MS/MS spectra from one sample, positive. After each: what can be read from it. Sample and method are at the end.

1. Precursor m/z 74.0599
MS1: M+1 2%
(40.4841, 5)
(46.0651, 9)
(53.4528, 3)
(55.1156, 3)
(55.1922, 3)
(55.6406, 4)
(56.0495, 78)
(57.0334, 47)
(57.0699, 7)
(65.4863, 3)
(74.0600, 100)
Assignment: C3H8NO+; most likely C3H7NO as [M+H]+. No structure assigned. It comes off at 0.1 min. Energy setting: 50.
Candidates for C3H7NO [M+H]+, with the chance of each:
  0.39 Aminoacetone, CC(=O)CN
  0.09 Propanamide, CCC(N)=O
  0.03 2-aminoprop-2-en-1-ol, C=C(N)CO
  0.49 none of these
Peak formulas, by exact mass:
  m/z 46.0651 C2H8N+
  m/z 56.0495 C3H6N+
  m/z 57.0334 C3H5O+
  m/z 74.0600 C3H8NO+ precursor

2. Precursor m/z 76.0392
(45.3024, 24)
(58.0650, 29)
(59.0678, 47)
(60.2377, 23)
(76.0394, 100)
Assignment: Ion formula probably C2H6NO2+. It comes off at 0.1 min. Energy setting: 50.

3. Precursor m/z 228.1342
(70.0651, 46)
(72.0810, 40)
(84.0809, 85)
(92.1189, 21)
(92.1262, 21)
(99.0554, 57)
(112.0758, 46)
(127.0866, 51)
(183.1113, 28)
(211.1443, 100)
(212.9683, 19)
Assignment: The ion is C10H18N3O3+. Another ion of the same compound would help confirm this. The spectrum may be mixed. It comes off at 0.1 min. Energy setting: 50.
Peak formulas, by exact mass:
  m/z 70.0651 C4H8N+
  m/z 72.0810 C4H10N+
  m/z 84.0809 C5H10N+
  m/z 99.0554 C4H7N2O+
  m/z 112.0758 C6H10NO+
  m/z 127.0866 C6H11N2O+

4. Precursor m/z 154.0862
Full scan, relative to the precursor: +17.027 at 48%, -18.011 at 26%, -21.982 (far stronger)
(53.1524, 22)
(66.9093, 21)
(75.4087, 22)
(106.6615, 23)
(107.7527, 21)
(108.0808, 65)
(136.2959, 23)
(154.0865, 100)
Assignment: The ion is C8H12NO2+. A better scan would help confirm this. It comes off at 0.1 min. Energy setting: 50.

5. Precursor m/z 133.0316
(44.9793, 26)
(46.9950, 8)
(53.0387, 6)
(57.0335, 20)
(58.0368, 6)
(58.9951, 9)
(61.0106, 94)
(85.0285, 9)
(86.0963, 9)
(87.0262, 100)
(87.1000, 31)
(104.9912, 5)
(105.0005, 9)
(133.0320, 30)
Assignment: C5H9O2S+; most likely C5H8O2S as [M+H]+. No structure assigned. The spectrum may be mixed. It comes off at 0.1 min. Energy setting: 50.
Candidates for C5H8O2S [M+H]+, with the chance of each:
  0.19 3-methylsulfanyloxolan-2-one, CSC1CCOC1=O
  0.81 none of these
Peak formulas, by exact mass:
  m/z 44.9793 CHS+
  m/z 46.9950 CH3S+
  m/z 53.0387 C4H5+
  m/z 57.0335 C3H5O+
  m/z 58.9951 C2H3S+
  m/z 61.0106 C2H5S+
  m/z 85.0285 C4H5O2+
  m/z 87.0262 C4H7S+
  m/z 105.0005 C3H5O2S+
  m/z 133.0320 C5H9O2S+ precursor

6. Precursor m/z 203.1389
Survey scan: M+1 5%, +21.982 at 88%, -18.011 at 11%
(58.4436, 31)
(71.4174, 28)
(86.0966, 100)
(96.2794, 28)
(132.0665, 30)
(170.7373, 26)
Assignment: The ion is C9H19N2O3+. A better scan would help confirm this. It comes off at 0.2 min. Energy setting: 50.

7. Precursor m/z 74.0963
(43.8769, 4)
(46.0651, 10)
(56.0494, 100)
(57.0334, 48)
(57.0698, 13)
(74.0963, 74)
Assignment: C4H12N+; most likely C4H11N as [M+H]+. No structure assigned. The spectrum may be mixed. It comes off at 0.2 min. Energy setting: 50.

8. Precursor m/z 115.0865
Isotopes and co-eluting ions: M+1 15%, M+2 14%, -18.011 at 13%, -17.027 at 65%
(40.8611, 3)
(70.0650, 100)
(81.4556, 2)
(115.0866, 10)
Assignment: C5H11N2O+; most likely C5H10N2O as [M+H]+. No structure assigned. A better scan would help confirm this. It comes off at 0.2 min. Energy setting: 50.
Candidates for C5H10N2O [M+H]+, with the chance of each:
  0.29 prolinamide, NC(=O)C1CCCN1
  0.06 3-aminopiperidin-2-one, NC1CCCNC1=O
  0.65 none of these
Peak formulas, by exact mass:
  m/z 70.0650 C4H8N+
  m/z 115.0866 C5H11N2O+ precursor

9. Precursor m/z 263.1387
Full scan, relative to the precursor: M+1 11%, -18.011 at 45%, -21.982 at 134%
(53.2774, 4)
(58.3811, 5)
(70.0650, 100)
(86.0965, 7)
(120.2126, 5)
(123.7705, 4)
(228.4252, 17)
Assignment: C14H19N2O3+; most likely C14H18N2O3 as [M+H]+. No structure assigned. It comes off at 0.2 min. Energy setting: 50.
Peak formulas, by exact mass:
  m/z 70.0650 C4H8N+
  m/z 86.0965 C5H12N+

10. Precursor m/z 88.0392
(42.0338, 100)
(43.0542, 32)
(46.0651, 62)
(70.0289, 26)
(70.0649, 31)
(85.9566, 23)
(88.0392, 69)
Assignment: Mass differences fit CH2O2 to 42.0338. Fragments with one fitting formula: 70.0289 C3H4NO+, 42.0338 C2H4N+. The spectrum may be mixed. It comes off at 0.2 min. Energy setting: 50.

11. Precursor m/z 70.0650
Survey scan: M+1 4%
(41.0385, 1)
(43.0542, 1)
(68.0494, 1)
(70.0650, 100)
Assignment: The ion is C4H8N+. It comes off at 0.2 min. Energy setting: 50.
Peak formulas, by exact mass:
  m/z 41.0385 C3H5+
  m/z 43.0542 C3H7+
  m/z 70.0650 C4H8N+ precursor

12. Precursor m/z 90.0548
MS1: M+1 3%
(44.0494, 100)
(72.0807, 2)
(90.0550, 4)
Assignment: Tentatively Alanine, CC(N)C(=O)O (C3H7NO2, [M+H]+). It comes off at 0.2 min. Energy setting: 50.
Candidates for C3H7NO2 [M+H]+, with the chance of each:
  0.51 Alanine, CC(N)C(=O)O
  0.13 Sarcosine, CNCC(=O)O
  0.36 none of these
Peak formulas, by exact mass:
  m/z 44.0494 C2H6N+
  m/z 90.0550 C3H8NO2+ precursor

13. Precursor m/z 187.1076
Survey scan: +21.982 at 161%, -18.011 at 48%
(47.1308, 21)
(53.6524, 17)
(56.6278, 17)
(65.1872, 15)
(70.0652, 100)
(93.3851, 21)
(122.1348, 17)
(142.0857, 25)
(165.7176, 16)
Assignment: C8H15N2O3+; most likely C8H14N2O3 as [M+H]+. No structure assigned. It comes off at 0.2 min. Energy setting: 50.
Candidates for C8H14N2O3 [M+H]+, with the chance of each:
  0.32 Alanyl-proline, CC(N)C(=O)N1CCCC1C(=O)O
  0.68 none of these
Peak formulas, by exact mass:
  m/z 70.0652 C4H8N+
  m/z 142.0857 C7H12NO2+

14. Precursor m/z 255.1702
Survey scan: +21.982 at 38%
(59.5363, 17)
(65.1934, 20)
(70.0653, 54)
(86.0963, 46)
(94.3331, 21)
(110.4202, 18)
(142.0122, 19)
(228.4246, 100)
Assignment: Ion formula probably C13H23N2O3+. Some main peaks are unassigned, so the spectrum may be mixed. It comes off at 0.2 min. Energy setting: 50.

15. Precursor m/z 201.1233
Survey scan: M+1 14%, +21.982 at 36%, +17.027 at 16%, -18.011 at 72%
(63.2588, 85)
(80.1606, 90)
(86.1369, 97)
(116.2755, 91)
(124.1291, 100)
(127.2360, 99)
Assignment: Ion formula probably C9H17N2O3+. A better scan would help confirm this. Some main peaks are unassigned, so the spectrum may be mixed. It comes off at 0.2 min. Energy setting: 50.

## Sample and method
Acquired on: Thermo Orbitrap Exploris 240
Run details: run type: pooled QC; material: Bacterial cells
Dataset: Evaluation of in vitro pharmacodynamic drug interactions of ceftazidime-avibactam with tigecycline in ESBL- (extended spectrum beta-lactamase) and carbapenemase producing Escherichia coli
